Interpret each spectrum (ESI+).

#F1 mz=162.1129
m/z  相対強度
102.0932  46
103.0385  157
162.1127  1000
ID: Best ion formula, uncertain: C7H16NO3+. This scan alone may not settle the call. Elutes at 0.5 min.
Annotated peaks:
103.0385 C4H7O3+
162.1127 precursor

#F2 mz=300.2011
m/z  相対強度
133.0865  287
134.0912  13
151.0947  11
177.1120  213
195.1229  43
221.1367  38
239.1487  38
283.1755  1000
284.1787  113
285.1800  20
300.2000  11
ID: Tentatively Hexaethylene glycol, OCCOCCOCCOCCOCCOCCO (C12H26O7, [M+NH4]+). Elutes at 3.2 min.
Annotated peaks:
133.0865 C6H13O3+
195.1229 C8H19O5+
283.1755 C12H27O7+
300.2000 precursor
Structure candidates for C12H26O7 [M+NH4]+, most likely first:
Hexaethylene glycol, OCCOCCOCCOCCOCCOCCO (0.64)
something else (0.36)

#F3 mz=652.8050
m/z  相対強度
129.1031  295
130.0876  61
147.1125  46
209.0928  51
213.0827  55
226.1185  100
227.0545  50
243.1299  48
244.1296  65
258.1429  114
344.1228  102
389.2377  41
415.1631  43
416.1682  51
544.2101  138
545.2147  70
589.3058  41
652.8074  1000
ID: Small ions: 147.1125 C6H15N2O2+, 130.0876 C6H12NO2+, 129.1031 C6H13N2O+. No confident formula. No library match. Elutes at 3.5 min.

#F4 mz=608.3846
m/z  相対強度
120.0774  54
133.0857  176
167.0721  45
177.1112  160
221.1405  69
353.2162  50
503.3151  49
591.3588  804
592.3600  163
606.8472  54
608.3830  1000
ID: Tentatively HO-PEG13-OH, OCCOCCOCCOCCOCCOCCOCCOCCOCCOCCOCCOCCOCCO (C26H54O14, [M+NH4]+). Class: Organooxygen compounds. Elutes at 4.0 min.
Annotated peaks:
133.0857 C6H13O3+
591.3588 C26H55O14+
608.3830 precursor
Structure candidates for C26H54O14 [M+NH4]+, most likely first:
HO-PEG13-OH, OCCOCCOCCOCCOCCOCCOCCOCCOCCOCCOCCOCCOCCO (0.67)
something else (0.33)

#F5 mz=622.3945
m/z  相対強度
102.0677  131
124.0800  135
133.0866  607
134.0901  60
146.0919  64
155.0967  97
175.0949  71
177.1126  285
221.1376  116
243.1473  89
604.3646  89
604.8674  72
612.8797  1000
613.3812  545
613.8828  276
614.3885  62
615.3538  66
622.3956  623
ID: Small ions: 146.0919 C5H12N3O2+, 133.0866 C6H13O3+. No confident formula. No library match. Elutes at 4.8 min.

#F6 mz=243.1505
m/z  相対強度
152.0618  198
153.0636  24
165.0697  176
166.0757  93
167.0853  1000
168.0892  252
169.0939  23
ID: Tentative formulas, best first: C15H19N2O+ 0.41. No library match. Elutes at 4.9 min.

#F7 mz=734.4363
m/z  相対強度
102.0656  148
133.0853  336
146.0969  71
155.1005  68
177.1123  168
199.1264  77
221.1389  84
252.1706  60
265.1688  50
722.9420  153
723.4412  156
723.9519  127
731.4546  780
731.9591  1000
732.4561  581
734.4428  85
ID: Small ions: 146.0969 C10H12N+, 102.0656 C3H8N3O+. No confident formula. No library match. Elutes at 5.0 min.

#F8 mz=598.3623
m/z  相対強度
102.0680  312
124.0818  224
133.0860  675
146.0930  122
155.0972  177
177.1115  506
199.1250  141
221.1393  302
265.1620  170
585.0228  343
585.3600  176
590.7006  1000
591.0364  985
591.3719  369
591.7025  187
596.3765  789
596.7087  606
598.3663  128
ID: Best ion formula, uncertain: C31H52NO10+. The call may need more than this one scan. Much of the strong signal is not assigned to this ion. Elutes at 5.2 min.

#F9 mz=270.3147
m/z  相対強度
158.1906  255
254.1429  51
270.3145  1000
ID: [M]+ of C18H40N, probably Dimethyldioctylammonium, CCCCCCCC[N+](C)(C)CCCCCCCC. Class: Organonitrogen compounds. This scan alone may not settle the call. Elutes at 7.4 min.
Annotated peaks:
158.1906 C10H24N+
270.3145 precursor
Structure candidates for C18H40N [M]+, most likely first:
Dimethyldioctylammonium, CCCCCCCC[N+](C)(C)CCCCCCCC (0.76)
something else (0.24)

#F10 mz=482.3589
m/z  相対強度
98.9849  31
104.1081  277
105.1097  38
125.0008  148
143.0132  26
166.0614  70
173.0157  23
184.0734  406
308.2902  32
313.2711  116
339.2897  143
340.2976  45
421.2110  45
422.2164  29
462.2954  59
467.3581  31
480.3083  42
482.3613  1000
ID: Likely the lipid LPC O-16:0 (C24H52NO6P, [M+H]+). Elutes at 7.9 min.
Annotated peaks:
98.9849 H4O4P+
104.1081 C5H14NO+
339.2897 C21H39O3+
482.3613 precursor

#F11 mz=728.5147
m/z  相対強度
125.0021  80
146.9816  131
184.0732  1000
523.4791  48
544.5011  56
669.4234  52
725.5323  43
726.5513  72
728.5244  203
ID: Best ion formula, uncertain: C38H76NNaO8P+. Another ion of the same compound would help confirm this. Elutes at 9.3 min.
Annotated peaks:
146.9816 C2H5NaO4P+
728.5244 precursor

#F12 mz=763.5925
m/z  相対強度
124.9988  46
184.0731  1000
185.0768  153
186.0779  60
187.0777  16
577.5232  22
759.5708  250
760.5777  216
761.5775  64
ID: No confident formula. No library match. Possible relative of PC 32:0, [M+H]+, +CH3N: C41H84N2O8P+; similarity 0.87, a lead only. Elutes at 10.0 min.

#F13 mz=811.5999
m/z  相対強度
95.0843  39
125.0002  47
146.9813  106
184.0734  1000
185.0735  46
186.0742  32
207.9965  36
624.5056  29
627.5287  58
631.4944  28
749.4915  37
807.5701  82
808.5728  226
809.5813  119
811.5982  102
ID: Likely the lipid PC 38:4 (C46H84NO8P, [M+H]+). What was isolated is the M+1 isotope of that ion. Elutes at 11.3 min.

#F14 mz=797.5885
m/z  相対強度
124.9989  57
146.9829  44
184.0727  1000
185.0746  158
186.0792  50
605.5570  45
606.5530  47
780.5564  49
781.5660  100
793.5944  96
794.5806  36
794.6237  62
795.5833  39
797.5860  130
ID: Best ion formula, uncertain: C45H83NO8P+. Elutes at 11.3 min.

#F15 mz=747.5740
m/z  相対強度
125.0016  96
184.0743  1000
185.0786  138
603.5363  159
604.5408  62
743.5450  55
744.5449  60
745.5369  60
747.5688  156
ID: [M+H]+ of PC 33:1, C41H80NO8P. What was isolated is the M+1 isotope of that ion. Elutes at 11.4 min.

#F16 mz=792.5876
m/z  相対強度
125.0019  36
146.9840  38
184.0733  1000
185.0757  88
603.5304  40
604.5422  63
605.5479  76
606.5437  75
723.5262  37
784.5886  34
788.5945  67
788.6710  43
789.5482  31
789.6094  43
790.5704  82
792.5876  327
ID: Ion C46H83NO7P+, likely [M+H]+ of C46H82NO7P; structure open. Class: Glycerophospholipids. Elutes at 11.5 min.
Annotated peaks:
604.5422 C35H75NO4P+
605.5479 C39H73O4+
606.5437 C38H72NO4+
792.5876 precursor

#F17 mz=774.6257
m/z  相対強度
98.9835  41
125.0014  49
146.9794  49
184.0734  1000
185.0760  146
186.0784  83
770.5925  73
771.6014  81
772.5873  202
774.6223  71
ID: A weak lead: PC O-36:2, C44H86NO7P, [M+H]+. What was isolated is the M+2 isotope of that ion. Elutes at 11.8 min.

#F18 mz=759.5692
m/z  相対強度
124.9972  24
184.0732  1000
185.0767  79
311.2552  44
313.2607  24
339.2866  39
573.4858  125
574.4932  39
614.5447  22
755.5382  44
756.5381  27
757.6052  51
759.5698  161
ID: Likely the lipid PC 34:2 (C42H80NO8P, [M+H]+). What was isolated is the M+1 isotope of that ion. Elutes at 12.1 min.

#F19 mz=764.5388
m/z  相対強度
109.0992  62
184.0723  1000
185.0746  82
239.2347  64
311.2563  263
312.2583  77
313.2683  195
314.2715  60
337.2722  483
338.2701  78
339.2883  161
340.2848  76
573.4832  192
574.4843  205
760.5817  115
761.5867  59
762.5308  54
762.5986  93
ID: The ion is C40H79NO10P+. Class: Glycerophospholipids. Elutes at 12.2 min.
Annotated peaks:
338.2701 C20H36NO3+
339.2883 C21H39O3+
340.2848 C20H38NO3+

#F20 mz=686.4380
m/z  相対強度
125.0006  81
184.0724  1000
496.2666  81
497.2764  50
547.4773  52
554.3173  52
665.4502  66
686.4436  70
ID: Best ion formula, uncertain: C36H65NO9P+. Class: Glycerophospholipids. Elutes at 12.2 min.
Annotated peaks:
496.2666 C22H43NO9P+
686.4436 precursor

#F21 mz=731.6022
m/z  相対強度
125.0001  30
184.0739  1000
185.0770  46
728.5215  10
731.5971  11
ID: The ion is C41H84N2O6P+. Class: Sphingolipids. This scan alone may not settle the call. Elutes at 12.3 min.

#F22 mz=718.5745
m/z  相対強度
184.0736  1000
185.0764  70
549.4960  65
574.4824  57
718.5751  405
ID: Likely the lipid PC O-32:1 (C40H80NO7P, [M+H]+). Elutes at 12.4 min.

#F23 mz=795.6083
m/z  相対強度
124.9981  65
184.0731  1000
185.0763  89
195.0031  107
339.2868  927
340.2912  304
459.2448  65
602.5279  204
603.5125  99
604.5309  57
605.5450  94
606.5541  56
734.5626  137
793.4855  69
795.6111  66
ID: A weak lead: PC O-38:5, C46H84NO7P, [M+H]+. What was isolated is the M+1 isotope of that ion. Elutes at 12.7 min.

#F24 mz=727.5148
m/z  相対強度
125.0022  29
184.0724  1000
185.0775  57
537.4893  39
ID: Best ion formula, uncertain: C40H73NO8P+. Class: Glycerophospholipids. What was isolated is the M+1 isotope of that ion. Elutes at 13.3 min.

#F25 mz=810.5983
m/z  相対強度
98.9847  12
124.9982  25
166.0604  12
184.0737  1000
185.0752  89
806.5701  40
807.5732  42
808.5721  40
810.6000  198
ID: Best ion formula, uncertain: C44H86NNaO8P+. Another ion of the same compound would help confirm this. Elutes at 13.3 min.

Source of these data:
Source: Homo sapiens
Instrument: maXis
Run details: material: lung tissue; clinical group: cystic fibrosis; extract: ethyl acetate:methanol:water 2:2:1
Title: Cystic Fibrosis Human lung tissue
